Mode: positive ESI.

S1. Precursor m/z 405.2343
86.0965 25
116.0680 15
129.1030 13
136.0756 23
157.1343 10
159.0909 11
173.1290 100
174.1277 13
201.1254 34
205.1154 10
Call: C17H33N4O7+; most likely C17H32N4O7 as [M+H]+. No structure assigned. Retention time: 102 s.
Assigned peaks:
  201.1254 = C12H15N3+•
  174.1277 = C12H16N+
  173.1290 = C8H17N2O2+
  159.0909 = C10H11N2+
  157.1343 = C8H17N2O+
  136.0756 = C8H10NO+
  86.0965 = C5H12N+

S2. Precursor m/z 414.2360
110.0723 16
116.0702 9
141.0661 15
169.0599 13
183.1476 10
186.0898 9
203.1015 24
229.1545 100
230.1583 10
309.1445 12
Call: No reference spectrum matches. No confident formula. By mass alone: 141.0661 C6H9N2O2+, 116.0702 C5H10NO2+. Retention time: 102 s.

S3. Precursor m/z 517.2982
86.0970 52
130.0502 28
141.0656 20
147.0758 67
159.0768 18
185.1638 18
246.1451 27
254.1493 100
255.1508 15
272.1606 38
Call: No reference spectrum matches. No confident formula. By mass alone: 159.0768 C6H11N2O3+, 147.0758 C5H11N2O3+, 141.0656 C6H9N2O2+, 130.0502 C5H8NO3+, 86.0970 C5H12N+. Often a marker: 86.0970 (leucine or isoleucine immonium); isomers are possible. Retention time: 124 s.

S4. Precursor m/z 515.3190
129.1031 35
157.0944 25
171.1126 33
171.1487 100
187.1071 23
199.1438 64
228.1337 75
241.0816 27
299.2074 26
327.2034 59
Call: C23H43N6O7+; most likely C23H42N6O7 as [M+H]+. No structure assigned. Retention time: 150 s.
Structure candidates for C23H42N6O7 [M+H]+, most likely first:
  CC(NC(=O)C(NC(=O)CNC(=O)C(C)NC(=O)C(NC(=O)C(N)C(C)C)C(C)C)C(C)C)C(=O)O (in silico): 0.17
  something else: 0.83
Assigned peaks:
  327.2034 = C15H27N4O4+
  299.2074 = C14H27N4O3+
  241.0816 = C10H13N2O5+
  228.1337 = C10H18N3O3+
  199.1438 = C10H19N2O2+
  187.1071 = C8H15N2O3+
  171.1487 = C9H19N2O+
  171.1126 = C8H15N2O2+

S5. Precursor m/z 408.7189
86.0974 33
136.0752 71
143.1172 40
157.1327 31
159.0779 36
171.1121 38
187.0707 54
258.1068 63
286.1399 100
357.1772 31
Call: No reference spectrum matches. No confident formula. Retention time: 174 s.

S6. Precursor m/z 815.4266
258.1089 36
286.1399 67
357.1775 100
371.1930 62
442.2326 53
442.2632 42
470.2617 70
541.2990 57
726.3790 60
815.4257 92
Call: Best ion formula, uncertain: C34H59N10O13+. Retention time: 174 s.
Assigned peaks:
  815.4257 = precursor
  726.3790 = C31H52N9O11+ (C3H7NO2 lost)

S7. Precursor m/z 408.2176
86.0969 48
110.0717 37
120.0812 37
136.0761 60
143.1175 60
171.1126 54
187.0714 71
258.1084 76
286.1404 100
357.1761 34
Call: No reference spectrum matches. No confident formula. By mass alone: 136.0761 C8H10NO+, 86.0969 C5H12N+. Often a marker: 136.0761 (tyrosine immonium), 86.0969 (leucine or isoleucine immonium); isomers are possible. Retention time: 175 s.

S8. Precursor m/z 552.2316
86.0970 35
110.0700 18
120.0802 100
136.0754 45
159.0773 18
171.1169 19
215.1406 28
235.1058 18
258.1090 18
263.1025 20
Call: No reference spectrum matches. No confident formula. By mass alone: 171.1169 C13H15+, 86.0970 C5H12N+. Often a marker: 86.0970 (leucine or isoleucine immonium); isomers are possible. Retention time: 176 s.

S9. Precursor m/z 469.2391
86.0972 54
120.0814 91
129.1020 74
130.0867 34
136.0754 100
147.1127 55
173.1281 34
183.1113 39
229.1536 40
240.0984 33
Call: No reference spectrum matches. No confident formula. By mass alone: 147.1127 C6H15N2O2+, 136.0754 C8H10NO+, 130.0867 C6H12NO2+. Often a marker: 136.0754 (tyrosine immonium); isomers are possible. Retention time: 183 s.

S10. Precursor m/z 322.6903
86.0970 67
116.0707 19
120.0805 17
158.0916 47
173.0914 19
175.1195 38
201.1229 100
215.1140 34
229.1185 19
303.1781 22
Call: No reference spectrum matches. No confident formula. By mass alone: 116.0707 C5H10NO2+, 86.0970 C5H12N+. Often a marker: 86.0970 (leucine or isoleucine immonium); isomers are possible. Retention time: 186 s.

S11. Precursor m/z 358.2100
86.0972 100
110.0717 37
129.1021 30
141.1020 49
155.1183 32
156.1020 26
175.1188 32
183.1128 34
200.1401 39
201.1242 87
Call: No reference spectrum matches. No confident formula. By mass alone: 156.1020 C8H14NO2+, 155.1183 C8H15N2O+, 141.1020 C7H13N2O+. Retention time: 187 s.

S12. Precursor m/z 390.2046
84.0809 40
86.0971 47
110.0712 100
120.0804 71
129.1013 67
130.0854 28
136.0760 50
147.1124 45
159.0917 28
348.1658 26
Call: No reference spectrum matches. No confident formula. By mass alone: 159.0917 C10H11N2+, 147.1124 C6H15N2O2+, 136.0760 C8H10NO+, 110.0712 C5H8N3+, 86.0971 C5H12N+, 84.0809 C5H10N+. Often a marker: 159.0917 (tryptophan immonium), 136.0760 (tyrosine immonium), 110.0712 (histidine immonium); isomers are possible. Retention time: 190 s.

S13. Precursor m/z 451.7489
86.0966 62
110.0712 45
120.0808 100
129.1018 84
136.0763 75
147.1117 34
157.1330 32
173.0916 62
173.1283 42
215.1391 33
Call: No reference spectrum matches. No confident formula. By mass alone: 173.1283 C8H17N2O2+, 173.0916 C7H13N2O3+, 136.0763 C8H10NO+, 110.0712 C5H8N3+, 86.0966 C5H12N+. Often a marker: 136.0763 (tyrosine immonium), 110.0712 (histidine immonium), 86.0966 (leucine or isoleucine immonium); isomers are possible. Retention time: 192 s.

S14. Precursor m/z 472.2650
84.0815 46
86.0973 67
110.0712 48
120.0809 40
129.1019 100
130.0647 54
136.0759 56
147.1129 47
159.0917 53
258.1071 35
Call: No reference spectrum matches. No confident formula. By mass alone: 159.0917 C10H11N2+, 147.1129 C6H15N2O2+, 136.0759 C8H10NO+, 130.0647 C9H8N+, 110.0712 C5H8N3+, 84.0815 C5H10N+. Often a marker: 159.0917 (tryptophan immonium), 136.0759 (tyrosine immonium), 130.0647 (indole methylene); isomers are possible. Retention time: 193 s.

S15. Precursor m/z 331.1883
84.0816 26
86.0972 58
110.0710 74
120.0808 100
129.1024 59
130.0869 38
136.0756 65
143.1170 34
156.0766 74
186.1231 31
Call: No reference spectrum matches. No confident formula. By mass alone: 156.0766 C6H10N3O2+, 136.0756 C8H10NO+, 130.0869 C6H12NO2+, 110.0710 C5H8N3+. Often a marker: 136.0756 (tyrosine immonium), 110.0710 (histidine immonium); isomers are possible. Retention time: 194 s.

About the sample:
Species: Mus musculus
Mass spectrometer: impact
Preparation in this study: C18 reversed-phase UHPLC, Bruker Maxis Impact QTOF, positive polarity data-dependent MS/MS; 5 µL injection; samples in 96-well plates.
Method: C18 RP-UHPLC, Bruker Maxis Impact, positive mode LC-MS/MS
Tags: GNPS, Metabolomics, mus musculus
